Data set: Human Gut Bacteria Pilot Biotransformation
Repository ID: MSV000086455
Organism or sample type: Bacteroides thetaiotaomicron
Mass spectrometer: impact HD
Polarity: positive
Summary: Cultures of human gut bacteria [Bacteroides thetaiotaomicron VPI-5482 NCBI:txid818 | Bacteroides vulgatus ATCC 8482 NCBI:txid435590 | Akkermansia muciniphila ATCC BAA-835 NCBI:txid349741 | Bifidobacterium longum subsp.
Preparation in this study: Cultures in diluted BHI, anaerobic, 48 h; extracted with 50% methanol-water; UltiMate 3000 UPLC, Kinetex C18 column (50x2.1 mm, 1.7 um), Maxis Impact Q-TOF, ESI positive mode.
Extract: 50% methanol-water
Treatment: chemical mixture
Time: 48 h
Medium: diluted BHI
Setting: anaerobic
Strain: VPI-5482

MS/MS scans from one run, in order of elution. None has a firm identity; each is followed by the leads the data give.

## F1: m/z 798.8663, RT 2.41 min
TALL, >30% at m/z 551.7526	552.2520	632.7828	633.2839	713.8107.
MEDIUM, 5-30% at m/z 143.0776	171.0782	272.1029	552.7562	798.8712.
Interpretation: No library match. No confident formula.

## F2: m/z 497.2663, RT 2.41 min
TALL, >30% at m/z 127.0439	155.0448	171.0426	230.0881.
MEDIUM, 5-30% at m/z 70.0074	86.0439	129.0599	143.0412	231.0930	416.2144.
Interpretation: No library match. No confident formula.

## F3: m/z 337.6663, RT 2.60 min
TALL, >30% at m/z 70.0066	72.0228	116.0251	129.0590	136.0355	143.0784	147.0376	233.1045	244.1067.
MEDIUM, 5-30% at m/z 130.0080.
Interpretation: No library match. No confident formula.

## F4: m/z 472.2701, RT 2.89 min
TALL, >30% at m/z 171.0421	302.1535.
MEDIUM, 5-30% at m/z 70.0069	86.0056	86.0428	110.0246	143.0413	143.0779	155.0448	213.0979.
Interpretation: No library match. No confident formula.

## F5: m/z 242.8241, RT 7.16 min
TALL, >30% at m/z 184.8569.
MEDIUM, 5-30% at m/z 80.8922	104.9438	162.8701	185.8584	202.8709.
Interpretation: Reads as inorganic or metal-containing ion. (p = 0.65)

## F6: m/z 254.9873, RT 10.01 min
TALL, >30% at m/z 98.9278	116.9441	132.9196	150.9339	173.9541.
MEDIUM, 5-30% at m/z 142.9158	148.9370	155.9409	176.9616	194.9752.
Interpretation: Reads as inorganic or metal-containing ion. (p = 0.80)
